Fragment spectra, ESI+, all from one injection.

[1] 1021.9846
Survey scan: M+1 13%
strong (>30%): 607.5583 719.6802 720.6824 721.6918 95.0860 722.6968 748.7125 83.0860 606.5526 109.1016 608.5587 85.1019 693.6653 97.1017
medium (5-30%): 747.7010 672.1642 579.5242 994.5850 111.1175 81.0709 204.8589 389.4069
Best ion formula, uncertain: C64H129N2O6+. Another ion of the same compound would help confirm this. Eluted at 17.8 min. Collision energy 25.

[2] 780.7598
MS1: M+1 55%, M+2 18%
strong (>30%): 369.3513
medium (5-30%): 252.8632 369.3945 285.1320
Best ion formula, uncertain: C53H98NO2+. This scan alone may not settle the call. Eluted at 17.9 min. Collision energy 25.

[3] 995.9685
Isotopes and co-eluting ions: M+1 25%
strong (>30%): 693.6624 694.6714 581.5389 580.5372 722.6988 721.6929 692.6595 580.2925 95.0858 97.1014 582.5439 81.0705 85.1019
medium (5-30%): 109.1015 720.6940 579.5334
The ion is C62H127N2O6+. Another ion of the same compound would help confirm this. Eluted at 17.9 min. Collision energy 25.

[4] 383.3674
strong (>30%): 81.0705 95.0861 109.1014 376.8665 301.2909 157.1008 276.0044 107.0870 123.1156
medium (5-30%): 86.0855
Best ion formula, uncertain: C28H47+. The spectrum may be mixed. Eluted at 17.9 min. Collision energy 25.
Fragment ions: 81.0705 C6H9+ | 95.0861 C7H11+ | 109.1014 C8H13+ | 301.2909 C22H37+

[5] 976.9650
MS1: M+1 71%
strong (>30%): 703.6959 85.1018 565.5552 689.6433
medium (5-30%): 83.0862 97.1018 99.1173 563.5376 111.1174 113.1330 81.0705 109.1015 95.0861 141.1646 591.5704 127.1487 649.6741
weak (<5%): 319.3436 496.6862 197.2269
Best ion formula, uncertain: C63H126NO5+. Eluted at 17.9 min. Collision energy 25.

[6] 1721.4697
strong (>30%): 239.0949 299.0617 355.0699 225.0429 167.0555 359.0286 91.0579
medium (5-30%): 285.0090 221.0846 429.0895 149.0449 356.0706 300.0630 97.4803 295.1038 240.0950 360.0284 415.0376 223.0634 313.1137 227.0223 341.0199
Reads as siloxane background ion. The spectrum may be mixed. Eluted at 17.9 min. Collision energy 25.

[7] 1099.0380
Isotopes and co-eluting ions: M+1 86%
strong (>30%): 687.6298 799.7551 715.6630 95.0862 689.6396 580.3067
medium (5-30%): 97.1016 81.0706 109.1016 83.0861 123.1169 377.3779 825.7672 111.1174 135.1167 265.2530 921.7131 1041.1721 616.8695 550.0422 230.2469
Likely formula C71H132O6 ([M+NH4]+, ion C71H136NO6+). Eluted at 17.9 min. Collision energy 25.
Fragment ions: 81.0706 C6H9+ | 83.0861 C6H11+ | 95.0862 C7H11+ | 97.1016 C7H13+ | 109.1016 C8H13+ | 111.1174 C8H15+ | 123.1169 C9H15+ | 135.1167 C10H15+ | 265.2530 C18H33O+ | 687.6298 C45H83O4+ | 715.6630 C47H87O4+ | 799.7551 C53H99O4+

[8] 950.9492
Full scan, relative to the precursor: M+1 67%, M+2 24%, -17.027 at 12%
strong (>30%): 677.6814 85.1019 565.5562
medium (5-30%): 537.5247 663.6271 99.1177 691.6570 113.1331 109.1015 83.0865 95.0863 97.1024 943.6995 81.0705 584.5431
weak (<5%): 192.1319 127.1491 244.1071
Best ion formula, uncertain: C61H124NO5+. Eluted at 18.0 min. Collision energy 25.
Fragment ions: 81.0705 C6H9+ | 83.0865 C6H11+ | 85.1019 C6H13+ | 95.0863 C7H11+ | 97.1024 C7H13+ | 99.1177 C7H15+ | 109.1015 C8H13+ | 113.1331 C8H17+ | 127.1491 C9H19+ | 537.5247 C35H69O3+ | 565.5562 C37H73O3+ | 677.6814 C45H89O3+

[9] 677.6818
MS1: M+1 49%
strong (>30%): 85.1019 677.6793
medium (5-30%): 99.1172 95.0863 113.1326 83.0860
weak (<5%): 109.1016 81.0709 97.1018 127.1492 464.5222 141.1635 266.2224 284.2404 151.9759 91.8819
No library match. Tentative formulas, best first: C45H89O3+ (67% of fragment height). Top candidate: [M+H]+ of C45H88O3. Assuming C45H89O3+: main product ions: 141.1635 C10H21+, 127.1492 C9H19+, 113.1326 C8H17+, 109.1016 C8H13+, 99.1172 C7H15+, 97.1018 C7H13+, 95.0863 C7H11+, 85.1019 C6H13+, 83.0860 C6H11+, 81.0709 C6H9+. Eluted at 18.0 min. Collision energy 25.

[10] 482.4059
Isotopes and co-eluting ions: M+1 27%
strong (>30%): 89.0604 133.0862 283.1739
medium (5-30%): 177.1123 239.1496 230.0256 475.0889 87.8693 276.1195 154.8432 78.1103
Likely formula C25H52O7 ([M+NH4]+, ion C25H56NO7+). Eluted at 18.0 min. Collision energy 25.
Candidates for C25H52O7 [M+NH4]+, with the chance of each: CCCCCCCCCCCCCOCCOCCOCCOCCOCCOCCO: 0.14 | CCCCCCCCCCCC(C)OCCOCCOCCOCCOCCOCCO (in silico): 0.08 | none of these: 0.78
Fragment ions: 239.1496 C10H23O6+

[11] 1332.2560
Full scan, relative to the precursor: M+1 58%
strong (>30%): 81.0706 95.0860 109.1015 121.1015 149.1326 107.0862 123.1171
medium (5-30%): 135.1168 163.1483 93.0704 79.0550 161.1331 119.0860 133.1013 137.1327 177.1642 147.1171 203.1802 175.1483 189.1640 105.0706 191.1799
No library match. No formula scored well. Low-mass fragments fit 161.1331 C12H17+, 149.1326 C11H17+, 147.1171 C11H15+, 137.1327 C10H17+, 133.1013 C10H13+, 123.1171 C9H15+, 121.1015 C9H13+, 119.0860 C9H11+, 109.1015 C8H13+, 107.0862 C8H11+, 105.0706 C8H9+, 95.0860 C7H11+, 93.0704 C7H9+, 81.0706 C6H9+, 79.0550 C6H7+. Eluted at 18.0 min. Collision energy 25.

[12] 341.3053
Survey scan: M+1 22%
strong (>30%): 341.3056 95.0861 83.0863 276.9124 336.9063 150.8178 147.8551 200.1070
Best ion formula, uncertain: C21H41O3+. Eluted at 18.0 min. Collision energy 25.

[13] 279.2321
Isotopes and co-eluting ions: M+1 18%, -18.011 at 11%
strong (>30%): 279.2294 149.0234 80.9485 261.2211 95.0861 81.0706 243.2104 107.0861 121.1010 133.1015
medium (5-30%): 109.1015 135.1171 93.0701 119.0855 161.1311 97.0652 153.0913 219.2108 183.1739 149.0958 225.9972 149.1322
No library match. No formula scored well. Losses from the precursor: C2H4O2 to 219.2108. Low-mass fragments fit 135.1171 C10H15+, 133.1015 C10H13+, 119.0855 C9H11+, 109.1015 C8H13+, 107.0861 C8H11+, 97.0652 C6H9O+, 95.0861 C7H11+, 93.0701 C7H9+, 81.0706 C6H9+. Eluted at 18.0 min. Collision energy 25.

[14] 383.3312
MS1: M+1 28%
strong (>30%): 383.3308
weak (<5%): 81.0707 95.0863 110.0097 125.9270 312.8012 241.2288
The ion is C27H43O+. This scan alone may not settle the call. Eluted at 18.1 min. Collision energy 25.

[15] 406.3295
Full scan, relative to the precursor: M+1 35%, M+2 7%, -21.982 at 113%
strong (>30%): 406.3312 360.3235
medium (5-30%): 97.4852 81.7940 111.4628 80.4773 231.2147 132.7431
Best ion formula, uncertain: C23H45NNaO3+. This scan alone may not settle the call. Eluted at 18.1 min. Collision energy 25.

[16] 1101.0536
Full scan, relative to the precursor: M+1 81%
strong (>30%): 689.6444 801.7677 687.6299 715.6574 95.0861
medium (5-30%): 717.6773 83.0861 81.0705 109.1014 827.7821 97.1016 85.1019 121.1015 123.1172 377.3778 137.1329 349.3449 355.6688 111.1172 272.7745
The ion is C71H138NO6+. Eluted at 18.1 min. Collision energy 25.

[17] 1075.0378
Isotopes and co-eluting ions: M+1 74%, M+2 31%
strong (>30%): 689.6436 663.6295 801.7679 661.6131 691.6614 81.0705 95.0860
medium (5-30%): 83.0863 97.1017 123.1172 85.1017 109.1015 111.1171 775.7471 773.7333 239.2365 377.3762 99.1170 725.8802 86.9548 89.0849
Best ion formula, uncertain: C69H136NO6+. Eluted at 18.1 min. Collision energy 25.
Fragment ions: 81.0705 C6H9+ | 83.0863 C6H11+ | 85.1017 C6H13+ | 95.0860 C7H11+ | 97.1017 C7H13+ | 99.1170 C7H15+ | 109.1015 C8H13+ | 111.1171 C8H15+ | 123.1172 C9H15+ | 663.6295 C43H83O4+ | 691.6614 C45H87O4+

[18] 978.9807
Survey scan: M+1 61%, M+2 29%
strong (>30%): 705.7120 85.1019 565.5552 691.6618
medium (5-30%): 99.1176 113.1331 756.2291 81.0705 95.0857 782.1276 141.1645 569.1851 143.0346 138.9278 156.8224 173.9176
Best ion formula, uncertain: C63H128NO5+. Eluted at 18.1 min. Collision energy 25.

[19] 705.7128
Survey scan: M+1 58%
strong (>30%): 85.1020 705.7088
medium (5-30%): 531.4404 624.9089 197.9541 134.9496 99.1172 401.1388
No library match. Tentative formulas, best first: C47H93O3+ (41% of fragment height). Top candidate: [M+H]+ of C47H92O3. Assuming C47H93O3+: assigned ions: 99.1172 C7H15+, 85.1020 C6H13+. Eluted at 18.1 min. Collision energy 25.

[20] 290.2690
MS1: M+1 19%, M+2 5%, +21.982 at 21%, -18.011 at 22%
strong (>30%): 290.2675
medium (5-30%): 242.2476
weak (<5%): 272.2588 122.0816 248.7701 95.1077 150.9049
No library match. No formula scored well. Losses from the precursor: H2O to 272.2588. Low-mass fragments fit 122.0816 C4H12NO3+. Eluted at 18.1 min. Collision energy 25.

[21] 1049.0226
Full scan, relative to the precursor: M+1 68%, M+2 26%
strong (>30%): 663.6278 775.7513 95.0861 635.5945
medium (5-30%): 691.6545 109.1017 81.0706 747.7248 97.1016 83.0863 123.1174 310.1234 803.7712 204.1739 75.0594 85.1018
The ion is C67H134NO6+. Eluted at 18.2 min. Collision energy 25.

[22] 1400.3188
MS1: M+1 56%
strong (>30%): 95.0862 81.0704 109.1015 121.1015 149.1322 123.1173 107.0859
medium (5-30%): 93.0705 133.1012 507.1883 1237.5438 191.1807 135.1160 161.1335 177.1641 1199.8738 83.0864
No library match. No formula scored well. Low-mass fragments fit 161.1335 C12H17+, 123.1173 C9H15+, 121.1015 C9H13+, 109.1015 C8H13+, 107.0859 C8H11+, 95.0862 C7H11+, 93.0705 C7H9+, 83.0864 C6H11+, 81.0704 C6H9+. Eluted at 18.2 min. Collision energy 25.

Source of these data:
MS platform: Thermo Q Exactive Orbitrap
Sample: run type: pooled QC; method: positive ion mode; chromatography: Reversed phase; ACQUITY UPLC CSH C18 (150 x 2.1mm,1.7um); sample source: Renal cancer cells (RCC4) Factor Value[Ion; material: Renal cancer cells (RCC4)
Title: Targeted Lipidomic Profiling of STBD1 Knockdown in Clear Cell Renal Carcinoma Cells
